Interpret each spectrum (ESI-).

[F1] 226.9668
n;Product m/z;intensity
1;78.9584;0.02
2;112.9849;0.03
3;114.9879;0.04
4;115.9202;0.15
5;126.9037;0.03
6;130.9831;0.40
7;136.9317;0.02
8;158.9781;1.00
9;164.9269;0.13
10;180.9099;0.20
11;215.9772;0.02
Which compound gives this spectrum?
Reads as inorganic or metal-containing ion. The spectrum may be mixed. Retention 3.8 min. Energy setting: 25.

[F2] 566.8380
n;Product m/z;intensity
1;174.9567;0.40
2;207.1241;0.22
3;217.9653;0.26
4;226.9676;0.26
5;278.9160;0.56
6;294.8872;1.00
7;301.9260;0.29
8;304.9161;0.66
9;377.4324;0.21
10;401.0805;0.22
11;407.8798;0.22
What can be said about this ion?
Reads as inorganic or metal-containing ion. Retention 3.8 min. Energy setting: 25.

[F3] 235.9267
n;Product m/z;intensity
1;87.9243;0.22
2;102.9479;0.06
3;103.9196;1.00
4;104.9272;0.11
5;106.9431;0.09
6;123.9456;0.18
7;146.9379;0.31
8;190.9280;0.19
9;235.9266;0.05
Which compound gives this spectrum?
Reads as inorganic or metal-containing ion. Retention 3.8 min. Energy setting: 25.

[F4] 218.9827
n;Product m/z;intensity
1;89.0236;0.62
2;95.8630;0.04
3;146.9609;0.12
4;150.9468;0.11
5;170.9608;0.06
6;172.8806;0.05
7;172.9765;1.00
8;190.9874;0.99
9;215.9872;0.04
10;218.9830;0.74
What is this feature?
Reads as inorganic or metal-containing ion. Retention 3.8 min. Energy setting: 25.

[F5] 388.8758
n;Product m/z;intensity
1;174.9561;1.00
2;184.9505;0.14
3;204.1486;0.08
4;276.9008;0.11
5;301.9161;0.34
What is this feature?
Reads as inorganic or metal-containing ion. The spectrum may be mixed. Retention 3.8 min. Energy setting: 25.

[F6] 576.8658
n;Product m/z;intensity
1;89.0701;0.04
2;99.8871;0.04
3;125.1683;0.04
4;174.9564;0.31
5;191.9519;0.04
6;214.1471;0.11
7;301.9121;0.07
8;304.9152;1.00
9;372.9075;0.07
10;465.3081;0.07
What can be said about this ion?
Reads as inorganic or metal-containing ion. Retention 3.8 min. Energy setting: 25.

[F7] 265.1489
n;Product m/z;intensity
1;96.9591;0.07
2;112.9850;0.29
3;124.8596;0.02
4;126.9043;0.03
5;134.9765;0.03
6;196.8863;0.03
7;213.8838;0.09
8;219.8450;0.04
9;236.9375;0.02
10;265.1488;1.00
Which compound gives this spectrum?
Tentative composition C12H25O4S-. Retention 3.8 min. Energy setting: 25.

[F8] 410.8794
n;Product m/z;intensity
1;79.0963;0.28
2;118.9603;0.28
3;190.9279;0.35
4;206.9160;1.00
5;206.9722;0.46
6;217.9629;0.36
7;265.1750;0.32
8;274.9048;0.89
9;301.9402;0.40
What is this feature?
Reads as inorganic or metal-containing ion. Retention 3.8 min. Energy setting: 25.

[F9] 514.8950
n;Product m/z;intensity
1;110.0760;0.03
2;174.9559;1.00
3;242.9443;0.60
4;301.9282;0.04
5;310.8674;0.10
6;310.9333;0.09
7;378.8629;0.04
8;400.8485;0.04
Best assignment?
Reads as inorganic or metal-containing ion. Retention 3.8 min. Energy setting: 25.

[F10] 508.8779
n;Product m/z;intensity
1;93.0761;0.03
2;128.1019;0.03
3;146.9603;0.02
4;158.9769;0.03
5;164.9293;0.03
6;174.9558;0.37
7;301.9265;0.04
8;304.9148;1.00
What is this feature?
Reads as inorganic or metal-containing ion. This scan alone may not settle the call. Retention 3.8 min. Energy setting: 25.

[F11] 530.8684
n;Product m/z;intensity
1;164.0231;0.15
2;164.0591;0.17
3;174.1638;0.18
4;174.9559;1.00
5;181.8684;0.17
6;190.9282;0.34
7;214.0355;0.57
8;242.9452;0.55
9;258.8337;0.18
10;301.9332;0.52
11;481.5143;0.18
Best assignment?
Reads as inorganic or metal-containing ion. Retention 3.8 min. Energy setting: 25.

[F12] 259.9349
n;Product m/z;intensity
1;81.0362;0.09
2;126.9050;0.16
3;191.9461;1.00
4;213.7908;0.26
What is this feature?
Reads as inorganic or metal-containing ion. Retention 3.8 min. Energy setting: 25.

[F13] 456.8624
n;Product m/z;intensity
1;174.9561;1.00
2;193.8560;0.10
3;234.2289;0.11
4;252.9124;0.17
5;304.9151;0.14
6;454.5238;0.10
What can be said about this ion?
Reads as inorganic or metal-containing ion. Retention 3.8 min. Energy setting: 25.

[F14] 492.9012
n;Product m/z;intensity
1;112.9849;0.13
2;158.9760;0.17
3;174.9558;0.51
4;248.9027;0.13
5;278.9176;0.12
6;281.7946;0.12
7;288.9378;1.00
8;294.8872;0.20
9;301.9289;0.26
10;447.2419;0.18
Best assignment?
Reads as inorganic or metal-containing ion. Retention 3.8 min. Energy setting: 25.

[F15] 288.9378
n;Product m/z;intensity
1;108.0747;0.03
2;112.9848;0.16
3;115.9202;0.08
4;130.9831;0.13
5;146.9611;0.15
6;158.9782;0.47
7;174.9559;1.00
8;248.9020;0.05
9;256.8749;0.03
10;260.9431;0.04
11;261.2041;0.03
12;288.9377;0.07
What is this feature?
Reads as inorganic or metal-containing ion. Retention 3.8 min. Energy setting: 25.

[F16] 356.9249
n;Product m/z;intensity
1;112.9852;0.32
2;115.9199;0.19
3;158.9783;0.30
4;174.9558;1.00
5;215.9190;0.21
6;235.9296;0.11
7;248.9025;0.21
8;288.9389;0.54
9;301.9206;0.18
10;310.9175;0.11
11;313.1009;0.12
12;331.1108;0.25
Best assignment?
Reads as inorganic or metal-containing ion. Retention 3.8 min. Energy setting: 25.

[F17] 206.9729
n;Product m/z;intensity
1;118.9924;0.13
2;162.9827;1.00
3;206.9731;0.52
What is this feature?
Reads as inorganic or metal-containing ion. This scan alone may not settle the call. Retention 3.8 min. Energy setting: 25.

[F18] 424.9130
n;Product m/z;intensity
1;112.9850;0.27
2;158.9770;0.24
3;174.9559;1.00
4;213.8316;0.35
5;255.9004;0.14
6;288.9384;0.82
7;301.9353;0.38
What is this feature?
Reads as inorganic or metal-containing ion. Retention 3.8 min. Energy setting: 25.

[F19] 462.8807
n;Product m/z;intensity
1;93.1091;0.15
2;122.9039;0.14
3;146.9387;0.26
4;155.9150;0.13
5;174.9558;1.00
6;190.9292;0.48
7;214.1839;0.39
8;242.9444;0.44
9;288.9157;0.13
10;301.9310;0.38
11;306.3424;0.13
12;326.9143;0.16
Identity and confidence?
Reads as inorganic or metal-containing ion. Retention 3.8 min. Energy setting: 25.

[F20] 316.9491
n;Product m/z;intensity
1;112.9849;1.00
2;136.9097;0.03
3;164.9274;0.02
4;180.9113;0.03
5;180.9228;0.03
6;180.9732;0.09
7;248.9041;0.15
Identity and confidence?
Reads as inorganic or metal-containing ion. Retention 3.8 min. Energy setting: 25.

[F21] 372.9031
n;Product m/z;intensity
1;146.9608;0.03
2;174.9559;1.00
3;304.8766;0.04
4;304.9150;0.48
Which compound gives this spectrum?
Reads as inorganic or metal-containing ion. Retention 3.8 min. Energy setting: 25.

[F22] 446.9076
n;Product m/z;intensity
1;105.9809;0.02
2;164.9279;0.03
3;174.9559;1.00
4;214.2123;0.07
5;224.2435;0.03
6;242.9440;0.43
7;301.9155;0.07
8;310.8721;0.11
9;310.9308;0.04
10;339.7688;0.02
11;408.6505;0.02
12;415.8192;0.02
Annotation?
Reads as inorganic or metal-containing ion. Retention 3.8 min. Energy setting: 25.

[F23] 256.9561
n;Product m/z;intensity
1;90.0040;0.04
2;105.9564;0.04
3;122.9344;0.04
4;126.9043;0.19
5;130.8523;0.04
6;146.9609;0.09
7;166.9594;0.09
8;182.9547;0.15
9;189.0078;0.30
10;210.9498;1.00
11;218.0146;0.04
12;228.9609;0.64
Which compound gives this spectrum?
Reads as inorganic or metal-containing ion. Retention 3.8 min. Energy setting: 25.

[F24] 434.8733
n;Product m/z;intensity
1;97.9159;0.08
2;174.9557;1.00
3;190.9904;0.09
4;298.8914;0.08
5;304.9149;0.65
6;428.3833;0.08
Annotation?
Probably not a sample metabolite as such: copper adduct ion, CuC12H4O12S-. Retention 3.8 min. Energy setting: 25.

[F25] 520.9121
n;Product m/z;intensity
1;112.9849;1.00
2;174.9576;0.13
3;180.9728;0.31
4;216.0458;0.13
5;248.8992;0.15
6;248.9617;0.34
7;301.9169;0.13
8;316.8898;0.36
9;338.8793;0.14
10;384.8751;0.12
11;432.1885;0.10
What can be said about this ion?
Reads as inorganic or metal-containing ion. Retention 3.8 min. Energy setting: 25.

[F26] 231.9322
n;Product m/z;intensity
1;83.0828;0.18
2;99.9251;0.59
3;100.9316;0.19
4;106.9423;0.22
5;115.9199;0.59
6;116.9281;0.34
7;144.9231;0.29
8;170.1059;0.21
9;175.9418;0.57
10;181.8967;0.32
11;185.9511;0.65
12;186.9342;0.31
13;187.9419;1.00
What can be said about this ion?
Reads as inorganic or metal-containing ion. Retention 3.8 min. Energy setting: 25.

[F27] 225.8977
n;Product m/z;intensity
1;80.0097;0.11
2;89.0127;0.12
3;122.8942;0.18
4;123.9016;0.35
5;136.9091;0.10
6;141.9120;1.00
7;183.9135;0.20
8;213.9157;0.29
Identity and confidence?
Reads as inorganic or metal-containing ion. Retention 3.8 min. Energy setting: 25.

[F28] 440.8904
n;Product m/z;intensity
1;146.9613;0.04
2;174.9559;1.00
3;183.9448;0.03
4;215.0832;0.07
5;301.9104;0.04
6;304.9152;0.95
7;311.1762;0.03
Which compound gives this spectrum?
Reads as inorganic or metal-containing ion. This scan alone may not settle the call. Retention 3.8 min. Energy setting: 25.

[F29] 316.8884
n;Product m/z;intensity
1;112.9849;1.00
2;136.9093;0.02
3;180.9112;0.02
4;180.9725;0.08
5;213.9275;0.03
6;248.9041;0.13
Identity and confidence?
Reads as inorganic or metal-containing ion. The spectrum may be mixed. Retention 3.8 min. Energy setting: 25.

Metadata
Species: Homo sapiens
Instrument: ABI Sciex 6600 TripleTOF
Genotype: wild type
Strain: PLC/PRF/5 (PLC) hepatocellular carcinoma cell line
Material: Cultured cells
Run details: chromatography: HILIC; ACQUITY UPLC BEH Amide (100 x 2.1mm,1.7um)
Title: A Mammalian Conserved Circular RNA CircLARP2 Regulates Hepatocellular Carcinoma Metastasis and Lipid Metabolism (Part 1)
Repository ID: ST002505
